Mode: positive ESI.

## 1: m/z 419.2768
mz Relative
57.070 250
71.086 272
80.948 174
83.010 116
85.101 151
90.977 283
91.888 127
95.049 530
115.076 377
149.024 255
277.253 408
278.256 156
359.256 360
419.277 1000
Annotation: Precursor loses C2H4O2 to 359.256. Low-mass fragments fit 115.076 C6H11O2+, 95.049 C6H7O+, 85.101 C6H13+, 71.086 C5H11+, 57.070 C4H9+. RT 434 s.

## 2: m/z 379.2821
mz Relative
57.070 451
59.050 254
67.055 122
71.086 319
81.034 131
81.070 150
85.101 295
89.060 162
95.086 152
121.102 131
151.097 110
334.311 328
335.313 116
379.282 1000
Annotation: Low-mass fragments fit 151.097 C6H15O4+, 121.102 C9H13+, 95.086 C7H11+, 89.060 C4H9O2+, 85.101 C6H13+, 81.070 C6H9+, 81.034 C5H5O+, 71.086 C5H11+, 67.055 C5H7+, 59.050 C3H7O+, 57.070 C4H9+. RT 422 s.

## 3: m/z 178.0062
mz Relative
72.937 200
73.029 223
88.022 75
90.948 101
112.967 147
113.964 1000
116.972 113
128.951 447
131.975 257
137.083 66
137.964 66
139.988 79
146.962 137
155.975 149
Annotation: Reads as inorganic or metal-containing ion. (p = 0.65). RT 502 s.

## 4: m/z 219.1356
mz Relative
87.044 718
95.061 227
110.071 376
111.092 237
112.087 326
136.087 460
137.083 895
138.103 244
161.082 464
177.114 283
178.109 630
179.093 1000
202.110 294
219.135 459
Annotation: Ion formula C10H15N6+; adduct and structure open. (p = 0.97). RT 467 s.
Assigned peaks: m/z 95.061 C5H7N2+ (loss of C5H8N4); m/z 110.071 C5H8N3+ (loss of C5H7N3); m/z 111.092 C6H11N2+ (loss of C4H4N4); m/z 112.087 C5H10N3+ (loss of C5H5N3); m/z 136.087 C7H10N3+ (loss of C3H5N3); m/z 137.083 C6H9N4+ (loss of C4H6N2); m/z 138.103 C7H12N3+ (loss of C3H3N3); m/z 161.082 C8H9N4+ (loss of C2H6N2); m/z 178.109 C8H12N5+ (loss of C2H3N); m/z 202.110 C10H12N5+ (loss of NH3); m/z 219.135 C10H15N6+ (precursor)

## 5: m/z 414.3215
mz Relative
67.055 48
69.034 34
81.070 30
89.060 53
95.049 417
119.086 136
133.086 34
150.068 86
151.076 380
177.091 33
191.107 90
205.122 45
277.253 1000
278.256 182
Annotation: Tentative composition C23H44NO5+. (p = 0.68). RT 434 s.
Assigned peaks: m/z 67.055 C5H7+; m/z 95.049 C6H7O+; m/z 119.086 C9H11+; m/z 151.076 C9H11O2+; m/z 191.107 C12H15O2+; m/z 205.122 C13H17O2+; m/z 277.253 C19H33O+ (loss of C4H11NO4)

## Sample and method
Species: Homo sapiens
Instrument: Q Exactive
Study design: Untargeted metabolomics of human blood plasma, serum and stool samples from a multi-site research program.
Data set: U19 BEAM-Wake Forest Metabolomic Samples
Tags: Serum, Plasma, Fecal
